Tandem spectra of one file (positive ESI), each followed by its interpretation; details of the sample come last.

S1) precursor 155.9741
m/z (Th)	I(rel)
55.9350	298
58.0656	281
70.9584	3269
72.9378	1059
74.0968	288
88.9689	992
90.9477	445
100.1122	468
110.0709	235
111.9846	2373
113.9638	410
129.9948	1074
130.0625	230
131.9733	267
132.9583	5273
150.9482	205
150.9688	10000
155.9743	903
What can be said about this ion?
Likely inorganic or metal-containing ion. Confidence 0.80. Observed at 948 s.

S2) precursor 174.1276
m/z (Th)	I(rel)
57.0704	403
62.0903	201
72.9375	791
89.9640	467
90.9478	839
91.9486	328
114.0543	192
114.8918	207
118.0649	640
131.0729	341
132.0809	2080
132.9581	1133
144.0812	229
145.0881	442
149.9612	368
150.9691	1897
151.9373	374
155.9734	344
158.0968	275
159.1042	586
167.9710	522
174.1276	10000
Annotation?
Tentatively 2,2,4-Trimethyl-1,2-dihydroquinoline, CC1=CC(C)(C)Nc2ccccc21 (C12H15N, [M+H]+). Observed at 943 s.

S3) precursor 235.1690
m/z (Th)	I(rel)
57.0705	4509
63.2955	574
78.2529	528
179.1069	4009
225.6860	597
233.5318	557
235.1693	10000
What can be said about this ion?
Tentatively 3,5-Ditert-butyl-4-hydroxybenzaldehyde, CC(C)(C)c1cc(C=O)cc(C(C)(C)C)c1O or a related isomer (C15H22O2, [M+H]+). Confidence 0.59. Observed at 974 s.
Peak assignments: 57.0705: C4H9+ (C11H14O2 lost); 179.1069: C11H15O2+ (C4H8 lost); 235.1693: precursor
Chance of each structure for C15H22O2 [M+H]+: 3,5-Ditert-butyl-4-hydroxybenzaldehyde, CC(C)(C)c1cc(C=O)cc(C(C)(C)C)c1O (44%); 3,5-Di-tert-butylsalicylaldehyde, CC(C)(C)c1cc(C=O)c(O)c(C(C)(C)C)c1 (6%); not listed (50%)

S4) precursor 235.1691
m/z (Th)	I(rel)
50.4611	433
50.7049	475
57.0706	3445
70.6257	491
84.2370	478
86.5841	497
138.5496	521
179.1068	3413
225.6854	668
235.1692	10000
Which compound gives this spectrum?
Tentatively 3,5-Ditert-butyl-4-hydroxybenzaldehyde, CC(C)(C)c1cc(C=O)cc(C(C)(C)C)c1O or a related isomer (C15H22O2, [M+H]+). Confidence 0.59. Observed at 1028 s.
Peak assignments: 57.0706: C4H9+ (C11H14O2 lost); 179.1068: C11H15O2+ (C4H8 lost); 235.1692: precursor
Chance of each structure for C15H22O2 [M+H]+: 3,5-Ditert-butyl-4-hydroxybenzaldehyde, CC(C)(C)c1cc(C=O)cc(C(C)(C)C)c1O (44%); 3,5-Di-tert-butylsalicylaldehyde, CC(C)(C)c1cc(C=O)c(O)c(C(C)(C)C)c1 (6%); not listed (50%)

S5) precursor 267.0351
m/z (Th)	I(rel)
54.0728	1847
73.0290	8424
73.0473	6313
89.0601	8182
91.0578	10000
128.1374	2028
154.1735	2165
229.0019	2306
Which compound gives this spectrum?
Tentative formulas, best first: C9H15O5S2+, score 0.24. Small ions: 73.0290 C3H5O2+. Observed at 976 s.

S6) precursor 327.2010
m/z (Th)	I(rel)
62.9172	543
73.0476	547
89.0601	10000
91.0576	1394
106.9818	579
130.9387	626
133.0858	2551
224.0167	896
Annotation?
Tentatively heptaethylene glycol, OCCOCCOCCOCCOCCOCCOCCO (C14H30O8, [M+H]+). Class: Organooxygen compounds. Confidence 0.62. Observed at 976 s.
Peak assignments: 89.0601: C4H9O2+; 133.0858: C6H13O3+ (C8H18O5 lost)
Chance of each structure for C14H30O8 [M+H]+: heptaethylene glycol, OCCOCCOCCOCCOCCOCCOCCO (62%); not listed (38%)

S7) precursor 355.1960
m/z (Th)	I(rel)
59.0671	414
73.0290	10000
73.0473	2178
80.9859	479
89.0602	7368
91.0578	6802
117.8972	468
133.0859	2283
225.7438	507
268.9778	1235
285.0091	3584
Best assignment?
Ion formula probably C15H31O9+. The call may need more than this one scan. Confidence 0.68. Observed at 962 s.
Peak assignments: 73.0290: C3H5O2+; 89.0602: C4H9O2+; 133.0859: C6H13O3+
Chance of each structure for C15H30O9 [M+H]+: O=COCCOCCOCCOCCOCCOCCOCCO (in silico) (8%); O=C(O)CCOCCOCCOCCOCCOCCOCCO (4%); not listed (88%)

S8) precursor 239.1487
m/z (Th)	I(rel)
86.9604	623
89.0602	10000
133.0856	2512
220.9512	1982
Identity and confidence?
Tentatively pentaethylene glycol, OCCOCCOCCOCCOCCO (C10H22O6, [M+H]+). Confidence 0.52. Observed at 1000 s.
Peak assignments: 89.0602: C4H9O2+ (C6H14O4 lost); 133.0856: C6H13O3+ (C4H10O3 lost)
Chance of each structure for C10H22O6 [M+H]+: pentaethylene glycol, OCCOCCOCCOCCOCCO (52%); not listed (48%)

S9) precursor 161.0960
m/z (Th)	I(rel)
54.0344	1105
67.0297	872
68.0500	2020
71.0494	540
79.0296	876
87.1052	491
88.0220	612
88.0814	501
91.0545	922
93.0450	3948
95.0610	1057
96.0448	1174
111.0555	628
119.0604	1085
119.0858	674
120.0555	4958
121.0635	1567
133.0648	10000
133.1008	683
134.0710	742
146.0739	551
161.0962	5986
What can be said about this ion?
Ion formula probably C11H13O+. Observed at 975 s.

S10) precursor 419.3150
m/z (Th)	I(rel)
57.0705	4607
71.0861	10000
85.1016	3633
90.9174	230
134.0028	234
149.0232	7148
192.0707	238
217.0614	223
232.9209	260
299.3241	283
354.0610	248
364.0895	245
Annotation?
Small ions: 149.0232 C8H5O3+, 85.1016 C6H13+, 71.0861 C5H11+. Observed at 1007 s.

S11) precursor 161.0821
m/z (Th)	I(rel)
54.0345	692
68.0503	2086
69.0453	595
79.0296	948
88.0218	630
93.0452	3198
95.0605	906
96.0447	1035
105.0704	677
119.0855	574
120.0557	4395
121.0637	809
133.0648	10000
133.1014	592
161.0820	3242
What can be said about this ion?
Ion formula C8H9N4+; adduct and structure open. Observed at 1044 s.

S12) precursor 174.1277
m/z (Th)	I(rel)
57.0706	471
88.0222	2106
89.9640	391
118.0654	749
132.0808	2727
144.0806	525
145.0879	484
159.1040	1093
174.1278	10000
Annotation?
Tentatively 2,2,4-Trimethyl-1,2-dihydroquinoline, CC1=CC(C)(C)Nc2ccccc21 (C12H15N, [M+H]+). Confidence 0.56. Observed at 1028 s.
Peak assignments: 57.0706: C4H9+ (C8H7N lost); 118.0654: C8H8N+ (C4H8 lost); 132.0808: C9H10N+ (C3H6 lost); 144.0806: C10H10N+ (C2H6 lost); 145.0879: C10H11N+•; 159.1040: C11H13N+•; 174.1278: precursor
Chance of each structure for C12H15N [M+H]+: 2,2,4-Trimethyl-1,2-dihydroquinoline, CC1=CC(C)(C)Nc2ccccc21 (56%); not listed (44%)

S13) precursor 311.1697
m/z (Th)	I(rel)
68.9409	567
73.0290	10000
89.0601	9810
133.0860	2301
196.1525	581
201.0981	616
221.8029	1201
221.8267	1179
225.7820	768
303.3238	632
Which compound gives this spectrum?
Tentatively O=COCCOCCOCCOCCOCCOCCO (C13H26O8, [M+H]+). Class: Carboxylic acids and derivatives. Confidence 0.69. Observed at 959 s.
Peak assignments: 73.0290: C3H5O2+; 89.0601: C4H9O2+; 133.0860: C6H13O3+ (C7H14O5 lost)
Chance of each structure for C13H26O8 [M+H]+: O=COCCOCCOCCOCCOCCOCCO (69%); O=C(O)CCOCCOCCOCCOCCOCCO (3%); not listed (28%)

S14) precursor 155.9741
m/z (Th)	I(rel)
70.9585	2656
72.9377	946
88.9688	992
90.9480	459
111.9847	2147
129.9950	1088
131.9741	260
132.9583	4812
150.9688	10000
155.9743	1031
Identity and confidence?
Likely inorganic or metal-containing ion. Confidence 0.80. Observed at 1046 s.

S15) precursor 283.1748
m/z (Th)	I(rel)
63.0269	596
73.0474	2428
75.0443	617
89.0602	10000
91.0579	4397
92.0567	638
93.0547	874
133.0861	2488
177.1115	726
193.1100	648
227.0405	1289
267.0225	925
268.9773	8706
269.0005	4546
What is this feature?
Tentatively Hexaethylene glycol, OCCOCCOCCOCCOCCOCCO (C12H26O7, [M+H]+). Much of the strong signal is not assigned to this ion. Observed at 993 s.

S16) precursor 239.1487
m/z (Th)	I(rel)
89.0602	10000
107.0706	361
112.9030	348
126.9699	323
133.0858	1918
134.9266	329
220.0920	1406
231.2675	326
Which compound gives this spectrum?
[M+H]+ of C10H22O6, probably pentaethylene glycol, OCCOCCOCCOCCOCCO. Confidence 0.87. Observed at 971 s.
Peak assignments: 89.0602: C4H9O2+ (C6H14O4 lost); 133.0858: C6H13O3+ (C4H10O3 lost)
Chance of each structure for C10H22O6 [M+H]+: pentaethylene glycol, OCCOCCOCCOCCOCCO (87%); not listed (13%)

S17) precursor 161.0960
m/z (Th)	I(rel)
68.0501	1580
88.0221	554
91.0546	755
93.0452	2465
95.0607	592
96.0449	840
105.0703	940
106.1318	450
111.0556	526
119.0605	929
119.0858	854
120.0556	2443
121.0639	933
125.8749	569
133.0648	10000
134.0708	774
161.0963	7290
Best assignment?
Ion formula probably C11H13O+. Confidence 0.66. Observed at 1003 s.
Peak assignments: 91.0546: C7H7+ (C4H6O lost); 105.0703: C8H9+ (C3H4O lost); 119.0858: C9H11+ (C2H2O lost); 133.0648: C9H9O+ (C2H4 lost); 161.0963: precursor

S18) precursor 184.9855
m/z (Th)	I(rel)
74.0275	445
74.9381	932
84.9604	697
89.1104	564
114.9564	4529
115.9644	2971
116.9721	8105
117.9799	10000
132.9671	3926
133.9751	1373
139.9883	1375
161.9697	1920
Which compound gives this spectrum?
Likely inorganic or metal-containing ion. Confidence 0.80. Observed at 921 s.

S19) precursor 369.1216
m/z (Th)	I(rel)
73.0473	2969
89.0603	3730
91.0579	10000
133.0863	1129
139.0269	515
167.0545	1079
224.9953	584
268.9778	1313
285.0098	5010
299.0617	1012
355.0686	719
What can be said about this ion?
Likely siloxane background ion. Confidence 0.95. Observed at 971 s.

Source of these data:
MS platform: Q Exactive HF
Run type: blank
Method: native metabolomics, Q Exactive HF
Study: 20220712- Native metabolomics
Keywords: Interaction, soil, antagonism
